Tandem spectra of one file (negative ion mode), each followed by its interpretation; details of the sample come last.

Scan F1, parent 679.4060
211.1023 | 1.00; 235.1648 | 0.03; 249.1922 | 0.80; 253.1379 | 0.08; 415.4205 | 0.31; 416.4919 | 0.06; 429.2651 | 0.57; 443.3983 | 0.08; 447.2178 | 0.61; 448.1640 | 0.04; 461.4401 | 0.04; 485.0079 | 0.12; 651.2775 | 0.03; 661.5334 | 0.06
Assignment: Tentative composition C37H59O11-. A better scan would help confirm this. Much of the strong signal is not assigned to this ion. RT = 95.4 min Collision energy 35.

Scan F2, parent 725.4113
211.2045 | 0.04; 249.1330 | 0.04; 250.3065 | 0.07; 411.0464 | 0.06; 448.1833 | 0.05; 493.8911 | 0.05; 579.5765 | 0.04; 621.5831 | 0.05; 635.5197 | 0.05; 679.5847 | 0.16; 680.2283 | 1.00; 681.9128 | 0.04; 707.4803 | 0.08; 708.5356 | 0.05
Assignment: Tentative composition C38H61O13-. A better scan would help confirm this. Much of the strong signal is not assigned to this ion. RT = 95.1 min Collision energy 35.

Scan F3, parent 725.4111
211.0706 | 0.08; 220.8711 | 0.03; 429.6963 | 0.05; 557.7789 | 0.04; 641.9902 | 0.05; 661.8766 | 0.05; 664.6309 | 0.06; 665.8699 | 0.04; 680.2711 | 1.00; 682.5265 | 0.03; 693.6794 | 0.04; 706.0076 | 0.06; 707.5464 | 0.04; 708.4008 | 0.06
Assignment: Tentative composition C38H61O13-. A better scan would help confirm this. Much of the strong signal is not assigned to this ion. RT = 95.1 min Collision energy 35.

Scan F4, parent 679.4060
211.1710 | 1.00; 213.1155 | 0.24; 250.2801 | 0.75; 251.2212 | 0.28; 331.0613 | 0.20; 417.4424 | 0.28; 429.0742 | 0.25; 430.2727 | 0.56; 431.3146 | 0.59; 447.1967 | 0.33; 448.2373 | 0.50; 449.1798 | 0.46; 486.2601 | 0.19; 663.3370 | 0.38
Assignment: Tentative composition C37H59O11-. RT = 95.4 min Collision energy 35.

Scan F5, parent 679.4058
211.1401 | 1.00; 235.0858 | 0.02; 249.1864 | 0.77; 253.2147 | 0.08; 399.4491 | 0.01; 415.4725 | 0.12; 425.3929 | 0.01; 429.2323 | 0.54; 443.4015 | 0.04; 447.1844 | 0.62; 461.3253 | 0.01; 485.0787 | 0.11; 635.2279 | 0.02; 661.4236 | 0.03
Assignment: Tentative composition C37H59O11-. Another ion of the same compound would help confirm this. RT = 95.1 min Collision energy 35.

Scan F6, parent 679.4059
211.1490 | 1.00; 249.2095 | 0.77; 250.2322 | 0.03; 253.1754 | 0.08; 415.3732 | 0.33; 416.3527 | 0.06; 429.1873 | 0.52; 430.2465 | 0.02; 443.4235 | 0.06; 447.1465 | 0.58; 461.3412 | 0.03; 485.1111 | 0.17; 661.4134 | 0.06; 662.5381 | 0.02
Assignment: Tentative composition C37H59O11-. A better scan would help confirm this. RT = 95.5 min Collision energy 35.

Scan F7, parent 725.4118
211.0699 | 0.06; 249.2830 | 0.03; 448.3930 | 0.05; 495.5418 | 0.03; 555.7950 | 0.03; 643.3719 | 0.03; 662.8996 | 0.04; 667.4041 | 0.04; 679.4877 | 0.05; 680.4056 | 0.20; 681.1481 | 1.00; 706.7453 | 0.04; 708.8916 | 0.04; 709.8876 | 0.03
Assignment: Tentative composition C38H61O13-. A better scan would help confirm this. Much of the strong signal is not assigned to this ion. RT = 95.3 min Collision energy 35.

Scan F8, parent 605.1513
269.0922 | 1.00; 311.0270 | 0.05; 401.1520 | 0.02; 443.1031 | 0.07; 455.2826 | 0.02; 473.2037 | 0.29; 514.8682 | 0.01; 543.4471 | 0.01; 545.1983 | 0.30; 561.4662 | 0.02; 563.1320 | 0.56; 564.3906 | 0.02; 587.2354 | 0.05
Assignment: Tentative composition C28H29O15-. A better scan would help confirm this. Much of the strong signal is not assigned to this ion. RT = 95.4 min Collision energy 35.

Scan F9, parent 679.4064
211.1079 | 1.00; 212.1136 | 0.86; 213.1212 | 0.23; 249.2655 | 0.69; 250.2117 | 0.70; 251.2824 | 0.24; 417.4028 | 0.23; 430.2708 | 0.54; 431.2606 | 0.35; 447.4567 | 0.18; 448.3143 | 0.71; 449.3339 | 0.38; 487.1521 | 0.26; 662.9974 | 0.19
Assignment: Tentative composition C37H59O11-. A better scan would help confirm this. Much of the strong signal is not assigned to this ion. RT = 95.4 min Collision energy 35.

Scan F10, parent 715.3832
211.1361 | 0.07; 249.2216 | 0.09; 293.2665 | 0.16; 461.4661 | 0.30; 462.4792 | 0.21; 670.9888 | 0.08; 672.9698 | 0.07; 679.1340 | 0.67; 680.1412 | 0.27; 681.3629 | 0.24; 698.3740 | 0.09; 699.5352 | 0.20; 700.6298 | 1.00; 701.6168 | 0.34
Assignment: Tentative composition C37H60ClO11-. Another ion of the same compound would help confirm this. Much of the strong signal is not assigned to this ion. RT = 95.4 min Collision energy 35.

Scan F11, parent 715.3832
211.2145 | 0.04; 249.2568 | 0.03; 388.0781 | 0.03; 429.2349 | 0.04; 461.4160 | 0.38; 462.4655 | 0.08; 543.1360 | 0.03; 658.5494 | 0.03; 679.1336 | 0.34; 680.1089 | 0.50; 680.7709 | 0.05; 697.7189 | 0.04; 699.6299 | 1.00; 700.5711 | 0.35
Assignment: Tentative composition C37H60ClO11-. Another ion of the same compound would help confirm this. Much of the strong signal is not assigned to this ion. RT = 95.4 min Collision energy 35.

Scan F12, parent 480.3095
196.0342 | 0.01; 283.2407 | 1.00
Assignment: Tentative composition C23H47NO7P-. The spectrum may be mixed. RT = 95.3 min Collision energy 35.

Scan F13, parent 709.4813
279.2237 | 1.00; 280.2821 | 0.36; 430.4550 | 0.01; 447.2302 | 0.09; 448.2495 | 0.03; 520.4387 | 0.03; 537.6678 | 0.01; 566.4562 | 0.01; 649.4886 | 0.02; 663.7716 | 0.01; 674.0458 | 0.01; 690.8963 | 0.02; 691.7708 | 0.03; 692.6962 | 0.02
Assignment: Ion C40H70O8P-, likely [M-H]- of C40H71O8P; structure open. Likely class: Glycerophospholipids. A better scan would help confirm this. Confidence 0.80. RT = 95.3 min Collision energy 35.

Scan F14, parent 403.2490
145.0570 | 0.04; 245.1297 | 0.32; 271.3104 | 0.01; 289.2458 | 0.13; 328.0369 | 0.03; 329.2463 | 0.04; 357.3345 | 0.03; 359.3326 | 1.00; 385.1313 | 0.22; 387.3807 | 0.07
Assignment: Tentative composition C24H35O5-. A better scan would help confirm this. Much of the strong signal is not assigned to this ion. RT = 95.1 min Collision energy 35.

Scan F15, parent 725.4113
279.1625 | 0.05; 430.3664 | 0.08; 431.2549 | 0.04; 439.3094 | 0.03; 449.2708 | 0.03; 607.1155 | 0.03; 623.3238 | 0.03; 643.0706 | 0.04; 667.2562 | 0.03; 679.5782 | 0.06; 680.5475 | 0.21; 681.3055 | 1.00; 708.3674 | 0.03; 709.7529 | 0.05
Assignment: Tentative composition C38H61O13-. Much of the strong signal is not assigned to this ion. RT = 95.3 min Collision energy 35.

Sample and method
Listed for the study as a whole: Petroselinum crispum, blank sample
Mass spectrometer: LTQ-FT (Thermo Fisher Scientific)
Sample: tissue: shoot; treatment: greenhouse grown; organism: Petroselinum crispum; cultivar: Paramount
Dataset: LC-MS analysis of parsley
